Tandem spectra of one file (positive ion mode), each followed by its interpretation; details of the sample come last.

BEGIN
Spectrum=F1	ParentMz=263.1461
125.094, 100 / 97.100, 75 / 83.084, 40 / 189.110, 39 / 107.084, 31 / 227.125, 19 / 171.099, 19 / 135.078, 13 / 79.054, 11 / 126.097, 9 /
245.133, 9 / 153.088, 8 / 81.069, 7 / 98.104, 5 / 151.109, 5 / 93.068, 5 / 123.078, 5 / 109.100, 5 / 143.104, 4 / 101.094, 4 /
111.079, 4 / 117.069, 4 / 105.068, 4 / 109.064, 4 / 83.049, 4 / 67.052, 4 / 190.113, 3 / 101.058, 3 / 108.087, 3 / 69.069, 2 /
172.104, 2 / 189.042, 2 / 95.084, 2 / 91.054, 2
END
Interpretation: Main product ions: 227.125 C12H19O4+, 189.110 C9H17O4+, 125.094 C8H13O+, 107.084 C8H11+, 97.100 C7H13+, 83.084 C6H11+. Probably MG 9:1;O2, C12H22O6, as [M+H]+. Eluted at 3.4 min.

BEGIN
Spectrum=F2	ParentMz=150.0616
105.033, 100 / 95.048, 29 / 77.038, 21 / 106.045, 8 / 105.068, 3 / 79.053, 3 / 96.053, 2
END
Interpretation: Ion formula probably C9H9O2+. The selected precursor is its M+1 isotope peak. Eluted at 3.3 min.

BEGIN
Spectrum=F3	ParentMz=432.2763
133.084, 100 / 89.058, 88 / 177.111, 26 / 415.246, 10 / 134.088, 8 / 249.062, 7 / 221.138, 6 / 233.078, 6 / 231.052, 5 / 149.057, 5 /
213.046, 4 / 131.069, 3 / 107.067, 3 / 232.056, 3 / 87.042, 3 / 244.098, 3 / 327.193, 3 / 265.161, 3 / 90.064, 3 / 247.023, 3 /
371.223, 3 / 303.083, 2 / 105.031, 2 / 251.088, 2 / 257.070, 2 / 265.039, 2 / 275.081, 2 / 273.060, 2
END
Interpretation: Main product ions: 133.084 C6H13O3+, 89.058 C4H9O2+. [M+NH4]+ of C18H38O10, probably Nonaethylene glycol, OCCOCCOCCOCCOCCOCCOCCOCCOCCO. Likely class: Organooxygen compounds. Eluted at 3.0 min.
Candidates for C18H38O10 [M+NH4]+, with the chance of each: Nonaethylene glycol, OCCOCCOCCOCCOCCOCCOCCOCCOCCO 78%; something else 22%

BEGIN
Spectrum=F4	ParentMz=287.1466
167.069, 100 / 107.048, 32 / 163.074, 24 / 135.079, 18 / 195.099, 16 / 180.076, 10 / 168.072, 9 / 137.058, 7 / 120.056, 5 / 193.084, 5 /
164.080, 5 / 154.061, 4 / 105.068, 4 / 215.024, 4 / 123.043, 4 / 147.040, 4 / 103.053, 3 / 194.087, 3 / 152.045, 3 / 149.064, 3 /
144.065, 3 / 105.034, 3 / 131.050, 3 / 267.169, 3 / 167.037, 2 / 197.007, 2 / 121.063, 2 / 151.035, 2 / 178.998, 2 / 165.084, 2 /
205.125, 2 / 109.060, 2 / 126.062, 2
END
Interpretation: Main product ions: 195.099 C11H15O3+, 193.084 C11H13O3+, 167.069 C9H11O3+, 137.058 C8H9O2+, 135.079 C9H11O+, 107.048 C7H7O+. [M+H]+ of C14H22O6; best candidate, uncertain: COc1cc(CCCO)cc(OC)c1OC(CO)CO. Likely class: Benzene and substituted derivatives. Eluted at 2.8 min.
Candidates for C14H22O6 [M+H]+, with the chance of each: COc1cc(CCCO)cc(OC)c1OC(CO)CO 63%; something else 37%

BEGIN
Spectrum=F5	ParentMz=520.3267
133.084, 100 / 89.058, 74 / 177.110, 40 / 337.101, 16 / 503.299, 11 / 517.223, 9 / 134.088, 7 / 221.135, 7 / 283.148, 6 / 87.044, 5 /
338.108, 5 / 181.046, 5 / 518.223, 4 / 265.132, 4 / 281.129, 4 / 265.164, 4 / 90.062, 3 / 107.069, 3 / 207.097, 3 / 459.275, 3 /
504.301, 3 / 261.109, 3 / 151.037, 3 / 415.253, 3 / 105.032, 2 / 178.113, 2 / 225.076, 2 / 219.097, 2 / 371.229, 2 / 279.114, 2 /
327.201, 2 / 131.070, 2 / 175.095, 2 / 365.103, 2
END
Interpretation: [M+NH4]+ of C22H46O12, probably undecaethylene glycol, OCCOCCOCCOCCOCCOCCOCCOCCOCCOCCOCCO. This scan alone may not settle the call. Eluted at 3.2 min.
Candidates for C22H46O12 [M+NH4]+, with the chance of each: undecaethylene glycol, OCCOCCOCCOCCOCCOCCOCCOCCOCCOCCOCCO 76%; CCOC(O)COCCOCCOCCOCCOCCOCCOCCOCCOCCO 4%; something else 20%

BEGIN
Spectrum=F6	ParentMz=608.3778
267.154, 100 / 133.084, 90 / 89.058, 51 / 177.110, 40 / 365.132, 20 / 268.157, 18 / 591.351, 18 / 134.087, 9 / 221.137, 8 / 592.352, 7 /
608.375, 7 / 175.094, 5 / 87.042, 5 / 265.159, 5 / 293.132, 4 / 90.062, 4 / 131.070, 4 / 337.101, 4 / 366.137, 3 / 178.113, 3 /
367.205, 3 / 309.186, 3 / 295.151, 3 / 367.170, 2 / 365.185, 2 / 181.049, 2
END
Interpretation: Main product ions: 133.084 C6H13O3+, 89.058 C4H9O2+. Composition C26H58NO14+; not identified further. Eluted at 3.4 min.

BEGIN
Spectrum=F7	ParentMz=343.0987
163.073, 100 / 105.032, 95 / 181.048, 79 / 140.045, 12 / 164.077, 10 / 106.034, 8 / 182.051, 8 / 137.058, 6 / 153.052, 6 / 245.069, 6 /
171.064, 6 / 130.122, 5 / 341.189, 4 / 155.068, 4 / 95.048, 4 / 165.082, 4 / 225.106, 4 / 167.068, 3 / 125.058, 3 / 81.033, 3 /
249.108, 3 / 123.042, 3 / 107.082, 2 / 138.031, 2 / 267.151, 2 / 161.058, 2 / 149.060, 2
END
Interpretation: [M+H-H2O]+ of C15H20O10; a weak lead is COc1cc(C(=O)OCC2OC(O)C(O)C(O)C2O)cc(OC)c1O or something close to it. Eluted at 3.3 min.
Candidates for C15H20O10 [M+H-H2O]+, with the chance of each: COc1cc(C(=O)OCC2OC(O)C(O)C(O)C2O)cc(OC)c1O 42%; Benzoic acid + 1O, 2MeO, O-Hex, COc1cc(C(=O)OC2OC(CO)C(O)C(O)C2O)cc(OC)c1O 8%; COc1cc(C(=O)OC2C(O)OC(CO)C(O)C2O)cc(OC)c1O 3%; COc1cc(C(=O)OC2C(O)C(O)OC(CO)C2O)cc(OC)c1O (in silico) 3%; something else 44%

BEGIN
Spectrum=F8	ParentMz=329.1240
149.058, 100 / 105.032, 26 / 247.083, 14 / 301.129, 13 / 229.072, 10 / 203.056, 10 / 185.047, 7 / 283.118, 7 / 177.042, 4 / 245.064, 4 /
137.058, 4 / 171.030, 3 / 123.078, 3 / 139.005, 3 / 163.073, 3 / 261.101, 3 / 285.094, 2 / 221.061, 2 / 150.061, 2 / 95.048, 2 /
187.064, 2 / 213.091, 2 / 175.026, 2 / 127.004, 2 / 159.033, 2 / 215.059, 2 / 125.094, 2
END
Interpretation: Candidate ion formulas, none certain: C16H17N4O4+ (94% of fragment height). Losses from the precursor: CO to 301.129, C6H12O6 to 149.058. Eluted at 3.4 min.

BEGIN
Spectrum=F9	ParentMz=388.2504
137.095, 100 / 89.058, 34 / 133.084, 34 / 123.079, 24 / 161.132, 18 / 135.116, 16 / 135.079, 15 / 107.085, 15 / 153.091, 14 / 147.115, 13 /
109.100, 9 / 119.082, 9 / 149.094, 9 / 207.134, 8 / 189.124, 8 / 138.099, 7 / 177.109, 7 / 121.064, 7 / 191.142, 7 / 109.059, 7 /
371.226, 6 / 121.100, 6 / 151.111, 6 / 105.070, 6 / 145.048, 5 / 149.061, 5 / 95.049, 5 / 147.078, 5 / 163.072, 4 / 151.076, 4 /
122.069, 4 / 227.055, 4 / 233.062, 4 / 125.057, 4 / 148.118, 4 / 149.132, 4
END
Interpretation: [M+NH4]+ of C16H34O9, probably Octaethylene glycol, OCCOCCOCCOCCOCCOCCOCCOCCO. Likely class: Organooxygen compounds. This scan alone may not settle the call. Eluted at 2.9 min.
Candidates for C16H34O9 [M+NH4]+, with the chance of each: Octaethylene glycol, OCCOCCOCCOCCOCCOCCOCCOCCO 80%; something else 20%

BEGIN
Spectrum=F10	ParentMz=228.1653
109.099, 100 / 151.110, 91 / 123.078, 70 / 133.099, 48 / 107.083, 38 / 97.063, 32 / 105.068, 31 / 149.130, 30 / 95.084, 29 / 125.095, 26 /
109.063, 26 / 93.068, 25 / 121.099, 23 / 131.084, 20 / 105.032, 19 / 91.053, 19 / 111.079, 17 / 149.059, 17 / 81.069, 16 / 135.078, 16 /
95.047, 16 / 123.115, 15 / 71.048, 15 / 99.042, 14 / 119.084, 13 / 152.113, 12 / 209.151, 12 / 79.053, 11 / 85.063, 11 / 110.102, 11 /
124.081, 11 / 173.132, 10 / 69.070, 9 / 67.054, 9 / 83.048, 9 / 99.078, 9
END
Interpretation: Ion C13H23O3+, likely [M+H]+ of C13H22O3; structure open. The selected precursor is its M+1 isotope peak. Eluted at 3.4 min.

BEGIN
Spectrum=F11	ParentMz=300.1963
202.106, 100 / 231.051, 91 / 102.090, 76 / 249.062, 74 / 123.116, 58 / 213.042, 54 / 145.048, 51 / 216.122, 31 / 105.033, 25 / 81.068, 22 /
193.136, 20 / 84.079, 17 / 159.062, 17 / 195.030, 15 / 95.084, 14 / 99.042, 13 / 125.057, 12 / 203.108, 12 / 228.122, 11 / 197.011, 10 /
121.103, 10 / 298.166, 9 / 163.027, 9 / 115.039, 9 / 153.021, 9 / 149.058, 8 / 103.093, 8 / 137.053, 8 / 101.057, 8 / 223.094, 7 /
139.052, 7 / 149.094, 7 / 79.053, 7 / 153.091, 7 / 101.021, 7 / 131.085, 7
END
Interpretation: Low-mass fragments fit 84.079 C5H10N+. Eluted at 3.0 min.

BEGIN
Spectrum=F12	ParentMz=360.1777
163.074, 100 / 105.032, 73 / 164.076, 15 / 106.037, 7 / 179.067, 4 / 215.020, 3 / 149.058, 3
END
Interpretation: [M+NH4]+ of C20H22O5; best candidate, uncertain: Di(propylene glycol) dibenzoate, CC(COCC(C)OC(=O)c1ccccc1)OC(=O)c1ccccc1. Likely class: Benzene and substituted derivatives. Eluted at 2.9 min.
Candidates for C20H22O5 [M+NH4]+, with the chance of each: Di(propylene glycol) dibenzoate, CC(COCC(C)OC(=O)c1ccccc1)OC(=O)c1ccccc1 63%; 2-(2-benzoyloxypropoxy)propyl benzoate, CC(COC(=O)c1ccccc1)OCC(C)OC(=O)c1ccccc1 14%; 2-(1-benzoyloxypropan-2-yloxy)propyl benzoate, CC(COC(=O)c1ccccc1)OC(C)COC(=O)c1ccccc1 6%; 3-(3-benzoyloxypropoxy)propyl benzoate, O=C(OCCCOCCCOC(=O)c1ccccc1)c1ccccc1 4%; something else 13%

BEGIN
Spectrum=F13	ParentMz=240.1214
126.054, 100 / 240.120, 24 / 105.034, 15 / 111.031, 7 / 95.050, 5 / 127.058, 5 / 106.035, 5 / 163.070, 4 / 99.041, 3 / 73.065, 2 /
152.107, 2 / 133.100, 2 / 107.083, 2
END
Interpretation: Assigned ions: 126.054 C6H8NO2+, 105.034 C7H5O+, 95.050 C6H7O+. Ion formula probably C12H18NO4+. Eluted at 2.8 min.

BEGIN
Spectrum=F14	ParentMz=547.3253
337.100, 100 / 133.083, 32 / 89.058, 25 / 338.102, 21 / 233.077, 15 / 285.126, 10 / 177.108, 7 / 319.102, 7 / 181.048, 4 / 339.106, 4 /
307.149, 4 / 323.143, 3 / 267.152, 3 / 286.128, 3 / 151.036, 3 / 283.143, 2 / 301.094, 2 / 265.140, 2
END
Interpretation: [M+H]+ of C24H50O13, probably dodecaethylene glycol, OCCOCCOCCOCCOCCOCCOCCOCCOCCOCCOCCOCCO. Likely class: Organooxygen compounds. Eluted at 3.3 min.
Candidates for C24H50O13 [M+H]+, with the chance of each: dodecaethylene glycol, OCCOCCOCCOCCOCCOCCOCCOCCOCCOCCOCCOCCO 84%; something else 16%

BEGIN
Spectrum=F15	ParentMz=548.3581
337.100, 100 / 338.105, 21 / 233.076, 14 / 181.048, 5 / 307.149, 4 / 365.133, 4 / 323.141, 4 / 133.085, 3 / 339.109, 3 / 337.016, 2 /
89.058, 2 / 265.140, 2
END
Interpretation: Ion formula probably C24H54NO12+. This scan alone may not settle the call. Much of the strong signal is not assigned to this ion. Eluted at 3.2 min.

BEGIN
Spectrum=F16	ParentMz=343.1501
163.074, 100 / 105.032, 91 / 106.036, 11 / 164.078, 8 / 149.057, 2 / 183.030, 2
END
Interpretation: [M+H]+ of C20H22O5; best candidate, uncertain: Di(propylene glycol) dibenzoate, CC(COCC(C)OC(=O)c1ccccc1)OC(=O)c1ccccc1. Eluted at 2.8 min.
Candidates for C20H22O5 [M+H]+, with the chance of each: Di(propylene glycol) dibenzoate, CC(COCC(C)OC(=O)c1ccccc1)OC(=O)c1ccccc1 61%; 2-(2-benzoyloxypropoxy)propyl benzoate, CC(COC(=O)c1ccccc1)OCC(C)OC(=O)c1ccccc1 11%; 3-(3-benzoyloxypropoxy)propyl benzoate, O=C(OCCCOCCCOC(=O)c1ccccc1)c1ccccc1 10%; 2-(1-benzoyloxypropan-2-yloxy)propyl benzoate, CC(COC(=O)c1ccccc1)OC(C)COC(=O)c1ccccc1 9%; something else 9%

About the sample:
Organism or sample type: Homo sapiens
MS platform: maXis
Preparation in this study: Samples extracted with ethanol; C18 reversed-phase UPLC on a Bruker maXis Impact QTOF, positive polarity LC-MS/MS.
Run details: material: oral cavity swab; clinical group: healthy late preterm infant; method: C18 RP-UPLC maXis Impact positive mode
